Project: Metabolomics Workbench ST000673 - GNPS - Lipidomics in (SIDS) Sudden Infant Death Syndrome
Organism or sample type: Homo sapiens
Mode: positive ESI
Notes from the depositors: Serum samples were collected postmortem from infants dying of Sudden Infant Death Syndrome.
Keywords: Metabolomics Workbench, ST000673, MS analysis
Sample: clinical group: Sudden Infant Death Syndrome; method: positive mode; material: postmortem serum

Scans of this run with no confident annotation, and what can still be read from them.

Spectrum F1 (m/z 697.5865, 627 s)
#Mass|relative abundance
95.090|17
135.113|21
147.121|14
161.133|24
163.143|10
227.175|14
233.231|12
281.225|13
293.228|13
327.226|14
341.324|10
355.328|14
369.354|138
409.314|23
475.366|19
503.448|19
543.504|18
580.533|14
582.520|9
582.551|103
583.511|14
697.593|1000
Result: Low-mass fragments fit 161.133 C12H17+.

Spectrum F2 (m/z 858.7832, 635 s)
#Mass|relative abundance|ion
184.069|111|
509.492|119|C33H65O3+
559.507|631|C37H67O3+
561.525|648|C37H69O3+
563.542|1000|C37H71O3+
571.475|98|
573.464|59|
573.491|207|C37H65O4+
575.505|60|C37H67O4+
577.514|67|
585.521|663|C39H69O3+
587.541|79|C39H71O3+
599.494|141|
599.513|139|
600.506|261|
601.474|48|
601.500|248|
601.530|98|
613.549|54|
763.516|49|
841.764|639|C55H101O5+ (NH3 lost)
841.795|106|
Result: Tentative composition C55H104NO5+.

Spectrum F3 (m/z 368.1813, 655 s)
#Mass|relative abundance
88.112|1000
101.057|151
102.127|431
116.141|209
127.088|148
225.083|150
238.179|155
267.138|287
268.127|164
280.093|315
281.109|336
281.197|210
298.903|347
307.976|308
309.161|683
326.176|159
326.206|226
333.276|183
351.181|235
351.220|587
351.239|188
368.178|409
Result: Low-mass fragments fit 102.127 C6H16N+, 88.112 C5H14N+.
